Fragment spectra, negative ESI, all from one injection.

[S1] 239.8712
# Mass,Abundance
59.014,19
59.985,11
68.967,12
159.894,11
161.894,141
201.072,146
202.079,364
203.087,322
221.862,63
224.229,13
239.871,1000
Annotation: Precursor loses H2O to 221.862. No confident formula. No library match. Elutes at 432 s. Collision energy 40.

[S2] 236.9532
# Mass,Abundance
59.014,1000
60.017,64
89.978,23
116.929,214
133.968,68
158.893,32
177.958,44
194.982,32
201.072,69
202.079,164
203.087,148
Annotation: Tentative formulas, best first: C6H5O6S2- 0.73. If right, neutral C6H6O6S2, [M-H]-. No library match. The spectrum may be mixed. Elutes at 435 s. Collision energy 40.

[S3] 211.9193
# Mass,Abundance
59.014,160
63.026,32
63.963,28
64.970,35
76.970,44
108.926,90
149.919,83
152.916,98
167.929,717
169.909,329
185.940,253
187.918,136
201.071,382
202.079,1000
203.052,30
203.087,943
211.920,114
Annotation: Reads as inorganic or metal-containing ion. Estimated probability 0.80. Elutes at 437 s. Collision energy 40.

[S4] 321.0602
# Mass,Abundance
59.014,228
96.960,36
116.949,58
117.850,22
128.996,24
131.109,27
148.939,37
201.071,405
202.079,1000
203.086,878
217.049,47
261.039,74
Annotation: Fragments with one fitting formula: 59.014 C2H3O2-. Tentative formulas, best first: C19H11ClFN2- 0.49. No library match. Elutes at 451 s. Collision energy 40.

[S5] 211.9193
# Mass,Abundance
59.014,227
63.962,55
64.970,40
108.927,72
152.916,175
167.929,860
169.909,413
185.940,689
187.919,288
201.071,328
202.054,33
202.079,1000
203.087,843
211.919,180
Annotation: Reads as inorganic or metal-containing ion. Estimated probability 0.80. Elutes at 464 s. Collision energy 40.

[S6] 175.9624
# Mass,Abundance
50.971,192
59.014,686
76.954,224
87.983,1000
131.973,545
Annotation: Precursor loses CO2 to 131.973. No confident formula. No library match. Elutes at 466 s. Collision energy 40.

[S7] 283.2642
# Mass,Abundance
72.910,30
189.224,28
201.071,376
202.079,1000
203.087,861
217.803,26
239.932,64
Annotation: Ion formula C18H35O2-; adduct and structure open. Much of the strong signal is not assigned to this ion. Elutes at 471 s. Collision energy 40.

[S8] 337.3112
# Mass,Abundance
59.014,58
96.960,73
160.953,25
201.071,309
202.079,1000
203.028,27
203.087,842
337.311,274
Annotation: Ion formula C22H41O2-; adduct and structure open. Much of the strong signal is not assigned to this ion. The spectrum may be mixed. Elutes at 485 s. Collision energy 40.

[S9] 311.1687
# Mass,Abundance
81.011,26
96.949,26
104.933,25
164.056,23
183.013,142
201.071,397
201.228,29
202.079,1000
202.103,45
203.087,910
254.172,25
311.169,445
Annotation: Ion formula probably C17H27O3S-. Much of the strong signal is not assigned to this ion. Elutes at 485 s. Collision energy 40.

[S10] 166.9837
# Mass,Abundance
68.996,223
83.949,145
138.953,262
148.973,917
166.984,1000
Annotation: Reads as inorganic or metal-containing ion. Estimated probability 0.65. Elutes at 488 s. Collision energy 40.

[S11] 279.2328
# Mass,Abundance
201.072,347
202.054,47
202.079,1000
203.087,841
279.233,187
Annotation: Ion formula probably C18H31O2-. Much of the strong signal is not assigned to this ion. Elutes at 496 s. Collision energy 40.

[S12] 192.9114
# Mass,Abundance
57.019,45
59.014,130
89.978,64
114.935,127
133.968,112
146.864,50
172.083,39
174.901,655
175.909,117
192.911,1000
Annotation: Reads as inorganic or metal-containing ion. Estimated probability 0.80. Elutes at 505 s. Collision energy 40.

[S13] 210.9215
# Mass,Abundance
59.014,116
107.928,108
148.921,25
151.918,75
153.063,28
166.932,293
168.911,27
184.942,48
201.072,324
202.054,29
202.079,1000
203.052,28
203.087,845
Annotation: No confident formula. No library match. The spectrum may be mixed. Elutes at 505 s. Collision energy 40.

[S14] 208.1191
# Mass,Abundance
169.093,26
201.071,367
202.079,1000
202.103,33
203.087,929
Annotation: Ion formula probably C8H18NO5-. Much of the strong signal is not assigned to this ion. Elutes at 505 s. Collision energy 40.

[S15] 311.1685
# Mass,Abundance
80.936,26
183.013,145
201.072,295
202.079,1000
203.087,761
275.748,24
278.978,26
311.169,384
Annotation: Ion formula probably C17H27O3S-. Much of the strong signal is not assigned to this ion. Elutes at 506 s. Collision energy 40.

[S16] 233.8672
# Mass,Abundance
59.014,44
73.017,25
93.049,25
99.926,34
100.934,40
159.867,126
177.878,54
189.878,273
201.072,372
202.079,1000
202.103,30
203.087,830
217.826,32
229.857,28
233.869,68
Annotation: Precursor loses CO2 to 189.878, C2H2O3 to 159.867. No confident formula. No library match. Elutes at 506 s. Collision energy 40.

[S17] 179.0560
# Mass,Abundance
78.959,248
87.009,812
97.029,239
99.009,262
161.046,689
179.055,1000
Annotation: C6H11O6-; most likely C6H12O6 as [M-H]-. No structure assigned. Estimated probability 0.85. Elutes at 515 s. Collision energy 30.
Fragment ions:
- m/z 179.055 precursor
- m/z 161.046 C6H9O5- (loss of H2O)
- m/z 99.009 C4H3O3- (loss of C2H8O3)
- m/z 97.029 C5H5O2- (loss of CH6O4)
- m/z 87.009 C3H3O3- (loss of C3H8O3)
Candidates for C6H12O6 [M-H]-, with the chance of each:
- 0.32 myo-Inositol, OC1C(O)C(O)C(O)C(O)C1O
- 0.68 something else

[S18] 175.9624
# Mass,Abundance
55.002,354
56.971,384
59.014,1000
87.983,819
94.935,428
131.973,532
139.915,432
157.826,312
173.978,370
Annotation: Reads as inorganic or metal-containing ion. Estimated probability 0.65. Elutes at 517 s. Collision energy 40.

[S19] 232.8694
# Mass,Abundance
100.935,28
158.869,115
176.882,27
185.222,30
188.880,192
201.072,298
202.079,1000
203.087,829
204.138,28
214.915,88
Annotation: Precursor loses CO2 to 188.880, C2H2O3 to 158.869. No confident formula. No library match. Elutes at 519 s. Collision energy 40.

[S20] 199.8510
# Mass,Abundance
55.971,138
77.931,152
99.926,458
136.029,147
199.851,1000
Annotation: Reads as inorganic or metal-containing ion. Estimated probability 0.65. Elutes at 520 s. Collision energy 40.

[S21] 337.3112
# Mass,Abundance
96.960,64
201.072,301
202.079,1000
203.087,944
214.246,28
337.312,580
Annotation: Ion formula C22H41O2-; adduct and structure open. Much of the strong signal is not assigned to this ion. Elutes at 525 s. Collision energy 40.

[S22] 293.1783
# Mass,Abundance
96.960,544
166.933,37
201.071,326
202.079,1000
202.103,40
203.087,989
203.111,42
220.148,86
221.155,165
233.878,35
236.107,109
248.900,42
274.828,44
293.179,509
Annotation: Probably not a sample metabolite as such: copper adduct ion, CuC14H32NO-. Estimated probability 0.62. Elutes at 526 s. Collision energy 40.

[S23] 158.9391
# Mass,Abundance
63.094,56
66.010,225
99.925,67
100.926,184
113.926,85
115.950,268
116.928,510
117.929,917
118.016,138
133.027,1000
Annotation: Reads as inorganic or metal-containing ion. Estimated probability 0.80. Elutes at 526 s. Collision energy 40.

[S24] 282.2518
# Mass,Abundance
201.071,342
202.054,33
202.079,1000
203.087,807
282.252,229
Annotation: Ion formula C18H33O2-; adduct and structure open. The selected precursor is its M+1 isotope peak. Elutes at 526 s. Collision energy 40.

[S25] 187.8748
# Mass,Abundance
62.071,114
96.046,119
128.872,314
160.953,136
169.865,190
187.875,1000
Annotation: Reads as inorganic or metal-containing ion. Estimated probability 0.65. Elutes at 536 s. Collision energy 40.

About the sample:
Mass spectrometer: Thermo Orbitrap Exploris 120
Run type: pooled QC
Run details: chromatography: HILIC; Premier ZHILIC column (2.1 × 100 mm, 1.7 μm); material: Colon
Study: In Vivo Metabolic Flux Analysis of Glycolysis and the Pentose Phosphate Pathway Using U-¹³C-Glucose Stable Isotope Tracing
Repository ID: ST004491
